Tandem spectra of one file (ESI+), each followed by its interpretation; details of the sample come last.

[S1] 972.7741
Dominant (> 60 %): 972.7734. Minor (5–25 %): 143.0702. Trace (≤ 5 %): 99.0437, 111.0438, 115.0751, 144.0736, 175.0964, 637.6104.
Low-mass fragments fit 143.0702 C7H11O3+, 115.0751 C6H11O2+, 111.0438 C6H7O2+, 99.0437 C5H7O2+. Retention time: 1254 s.

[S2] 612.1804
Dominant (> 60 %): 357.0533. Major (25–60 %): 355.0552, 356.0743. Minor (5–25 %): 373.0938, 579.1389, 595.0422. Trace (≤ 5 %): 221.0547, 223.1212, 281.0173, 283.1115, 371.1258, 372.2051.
Likely siloxane background ion. A better scan would help confirm this. (p = 0.93). Retention time: 1257 s.

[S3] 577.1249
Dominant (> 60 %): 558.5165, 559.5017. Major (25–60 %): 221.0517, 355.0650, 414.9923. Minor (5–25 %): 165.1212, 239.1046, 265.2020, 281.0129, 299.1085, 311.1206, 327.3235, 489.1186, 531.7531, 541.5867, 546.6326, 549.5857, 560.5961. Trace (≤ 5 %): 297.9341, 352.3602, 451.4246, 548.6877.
Likely siloxane background ion. A better scan would help confirm this. (p = 0.93). Retention time: 1260 s.

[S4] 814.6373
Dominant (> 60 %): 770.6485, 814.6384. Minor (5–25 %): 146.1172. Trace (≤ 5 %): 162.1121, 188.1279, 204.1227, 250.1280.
Precursor loses CO2 to 770.6485. Low-mass fragments fit 162.1121 C7H16NO3+, 146.1172 C7H16NO2+. Retention time: 1260 s.

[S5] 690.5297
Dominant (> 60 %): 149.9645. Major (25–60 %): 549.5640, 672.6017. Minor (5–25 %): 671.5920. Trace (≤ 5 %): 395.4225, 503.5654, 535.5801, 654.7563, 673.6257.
Likely inorganic or metal-containing ion. (p = 0.65). Retention time: 1262 s.

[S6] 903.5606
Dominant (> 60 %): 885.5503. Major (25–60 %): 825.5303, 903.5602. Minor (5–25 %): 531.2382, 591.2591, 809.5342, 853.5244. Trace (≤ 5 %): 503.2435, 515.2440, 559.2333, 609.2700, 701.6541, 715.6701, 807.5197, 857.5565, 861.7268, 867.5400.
C55H75N4O7+; most likely C55H74N4O7 as [M+H]+. No structure assigned. Class: Tetrapyrroles and derivatives. (p = 0.90). Retention time: 1263 s.
Assigned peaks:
  591.2591 C35H35N4O5+
  609.2700 C35H37N4O6+
  825.5303 C53H69N4O4+ (loss of C2H6O3)
  853.5244 C54H69N4O5+ (loss of CH6O2)
  885.5503 C55H73N4O6+ (loss of H2O)
  903.5602 C55H75N4O7+ precursor

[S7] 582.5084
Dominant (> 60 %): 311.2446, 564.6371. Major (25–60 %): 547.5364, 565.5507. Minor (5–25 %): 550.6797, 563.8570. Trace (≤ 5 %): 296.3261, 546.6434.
The ion is C35H68NO5+. A better scan would help confirm this. Some main peaks are unassigned, so the spectrum may be mixed. Retention time: 1265 s.

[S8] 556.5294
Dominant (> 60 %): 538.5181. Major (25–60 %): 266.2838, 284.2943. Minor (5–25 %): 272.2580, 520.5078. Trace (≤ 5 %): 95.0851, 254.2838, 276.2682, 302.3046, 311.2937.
Likely the lipid Cer 34:0;O3 (C34H69NO4, [M+H]+). (p = 0.89). Retention time: 1269 s.
Assigned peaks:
  266.2838 C18H36N+
  272.2580 C16H34NO2+
  284.2943 C18H38NO+
  311.2937 C20H39O2+
  520.5078 C34H66NO2+ (loss of 2 H2O)
  538.5181 C34H68NO3+ (loss of H2O)

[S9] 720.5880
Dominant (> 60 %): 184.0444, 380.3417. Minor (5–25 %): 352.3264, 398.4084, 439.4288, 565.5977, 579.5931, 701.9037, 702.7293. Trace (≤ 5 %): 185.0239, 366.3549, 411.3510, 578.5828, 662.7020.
Likely the lipid PC O-32:0 (C40H82NO7P, [M+H]+). (p = 0.71). Retention time: 1269 s.

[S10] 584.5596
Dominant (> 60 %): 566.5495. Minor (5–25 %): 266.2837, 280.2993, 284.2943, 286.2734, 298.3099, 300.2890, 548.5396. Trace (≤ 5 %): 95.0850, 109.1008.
Tentatively the lipid Cer 36:0;O3 (C36H73NO4, [M+H]+). (p = 0.54). Retention time: 1271 s.
Assigned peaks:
  266.2837 C18H36N+
  280.2993 C19H38N+
  284.2943 C18H38NO+
  286.2734 C17H36NO2+
  298.3099 C19H40NO+
  300.2890 C18H38NO2+
  548.5396 C36H70NO2+ (loss of 2 H2O)
  566.5495 C36H72NO3+ (loss of H2O)

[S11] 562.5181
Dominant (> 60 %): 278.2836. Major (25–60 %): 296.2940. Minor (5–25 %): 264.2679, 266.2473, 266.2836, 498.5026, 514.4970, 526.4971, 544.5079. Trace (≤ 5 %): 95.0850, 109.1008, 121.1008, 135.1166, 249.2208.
Tentatively the lipid Cer 36:3;O2 (C36H67NO3, [M+H]+). (p = 0.67). Retention time: 1272 s.
Assigned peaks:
  264.2679 C18H34N+
  266.2473 C17H32NO+
  266.2836 C18H36N+
  278.2836 C19H36N+
  296.2940 C19H38NO+
  498.5026 C35H64N+ (loss of CH2O2 + H2O)
  514.4970 C35H64NO+ (loss of CH4O2)
  526.4971 C36H64NO+ (loss of 2 H2O)
  544.5079 C36H66NO2+ (loss of H2O)

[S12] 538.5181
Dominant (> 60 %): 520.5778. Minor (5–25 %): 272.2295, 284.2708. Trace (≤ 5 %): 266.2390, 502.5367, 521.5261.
Ion formula probably C34H68NO3+. A better scan would help confirm this. Retention time: 1275 s.

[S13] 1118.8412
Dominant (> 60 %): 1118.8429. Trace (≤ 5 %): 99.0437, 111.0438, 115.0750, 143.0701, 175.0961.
Low-mass fragments fit 143.0701 C7H11O3+, 115.0750 C6H11O2+, 111.0438 C6H7O2+, 99.0437 C5H7O2+. Retention time: 1276 s.

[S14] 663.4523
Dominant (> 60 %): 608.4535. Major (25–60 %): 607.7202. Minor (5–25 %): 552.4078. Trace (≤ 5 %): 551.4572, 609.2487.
Ion formula probably C42H64O4P+. A better scan would help confirm this. Some main peaks are unassigned, so the spectrum may be mixed. Retention time: 1280 s.

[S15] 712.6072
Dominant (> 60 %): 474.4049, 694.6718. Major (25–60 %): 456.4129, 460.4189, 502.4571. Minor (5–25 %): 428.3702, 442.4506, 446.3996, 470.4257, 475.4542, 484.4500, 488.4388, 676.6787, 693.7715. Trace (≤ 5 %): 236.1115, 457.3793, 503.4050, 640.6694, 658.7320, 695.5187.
The ion is C42H82NO7+. A better scan would help confirm this. Retention time: 1280 s.

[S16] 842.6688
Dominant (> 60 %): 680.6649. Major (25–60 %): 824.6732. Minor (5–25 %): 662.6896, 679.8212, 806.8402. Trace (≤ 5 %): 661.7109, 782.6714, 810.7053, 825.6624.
Ion formula probably C48H92NO10+. A better scan would help confirm this. (p = 0.79). Retention time: 1284 s.

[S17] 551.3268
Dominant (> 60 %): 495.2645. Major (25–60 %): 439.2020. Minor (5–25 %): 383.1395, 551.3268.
C34H48O4P+; most likely C34H47O4P as [M+H]+. No structure assigned. (p = 0.75). Retention time: 1293 s.
Assigned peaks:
  383.1395 C22H24O4P+ (loss of C12H24)
  439.2020 C26H32O4P+ (loss of C8H16)
  495.2645 C30H40O4P+ (loss of C4H8)
  551.3268 C34H48O4P+ precursor
Structure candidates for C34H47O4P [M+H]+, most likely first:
  0.28 bis(2,4-ditert-butylphenyl) phenyl phosphate, CC(C)(C)c1ccc(OP(=O)(Oc2ccccc2)Oc2ccc(C(C)(C)C)cc2C(C)(C)C)c(C(C)(C)C)c1
  0.03 CC(C)(C)c1ccc(OP(=O)(Oc2ccc(C(C)(C)C)cc2)Oc2ccc(C(C)(C)C)cc2C(C)(C)C)cc1 (in silico)
  0.69 not listed

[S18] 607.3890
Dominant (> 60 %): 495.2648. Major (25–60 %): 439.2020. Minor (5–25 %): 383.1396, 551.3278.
C38H56O4P+; most likely C38H55O4P as [M+H]+. No structure assigned. Class: Organic phosphoric acids and derivatives. (p = 0.88). Retention time: 1298 s.
Assigned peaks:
  383.1396 C22H24O4P+
  439.2020 C26H32O4P+ (loss of C12H24)
  495.2648 C30H40O4P+ (loss of C8H16)
  551.3278 C34H48O4P+ (loss of C4H8)
Structure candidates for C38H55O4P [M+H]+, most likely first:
  0.16 CC(C)(C)c1ccc(OP(=O)(Oc2ccc(C(C)(C)C)cc2C(C)(C)C)Oc2ccc(C(C)(C)C)cc2C(C)(C)C)cc1 (in silico)
  0.04 (2-tert-butylphenyl) bis(2,4-ditert-butylphenyl) phosphate, CC(C)(C)c1ccc(OP(=O)(Oc2ccccc2C(C)(C)C)Oc2ccc(C(C)(C)C)cc2C(C)(C)C)c(C(C)(C)C)c1
  0.80 not listed

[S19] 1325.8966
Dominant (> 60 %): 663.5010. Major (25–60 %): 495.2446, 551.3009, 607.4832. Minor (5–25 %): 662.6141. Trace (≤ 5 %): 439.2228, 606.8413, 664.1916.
The ion is C84H127O8P2+. This ion alone may not settle the call. Some main peaks are unassigned, so the spectrum may be mixed. Retention time: 1300 s.

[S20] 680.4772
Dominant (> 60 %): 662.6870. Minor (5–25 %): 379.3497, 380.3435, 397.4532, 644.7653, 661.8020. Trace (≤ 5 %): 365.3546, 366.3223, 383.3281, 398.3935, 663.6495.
Ion formula probably C42H67NO4P+. This ion alone may not settle the call. Some main peaks are unassigned, so the spectrum may be mixed. Retention time: 1300 s.

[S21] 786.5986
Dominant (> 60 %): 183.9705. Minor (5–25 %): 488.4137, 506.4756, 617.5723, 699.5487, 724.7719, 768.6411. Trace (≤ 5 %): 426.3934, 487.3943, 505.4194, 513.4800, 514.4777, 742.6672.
Ion formula probably C44H85NO8P+. Some main peaks are unassigned, so the spectrum may be mixed. Retention time: 1306 s.

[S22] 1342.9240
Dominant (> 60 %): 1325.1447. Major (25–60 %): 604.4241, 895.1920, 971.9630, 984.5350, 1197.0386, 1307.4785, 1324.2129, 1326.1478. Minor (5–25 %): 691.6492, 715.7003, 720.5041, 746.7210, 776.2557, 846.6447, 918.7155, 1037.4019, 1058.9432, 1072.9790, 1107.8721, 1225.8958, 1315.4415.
The ion is C84H130NO8P2+. This ion alone may not settle the call. Some main peaks are unassigned, so the spectrum may be mixed. Retention time: 1307 s.

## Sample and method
Source given for the study: soil microbial community
Mass spectrometer: LTQ Orbitrap Velos Pro
Material: arid grassland soil
Time: 30 min after wet-up
Treatment: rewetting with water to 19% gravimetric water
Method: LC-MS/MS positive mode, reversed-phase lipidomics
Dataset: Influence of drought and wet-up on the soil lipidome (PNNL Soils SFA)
Keywords: soil lipidomics, drought, wet-up
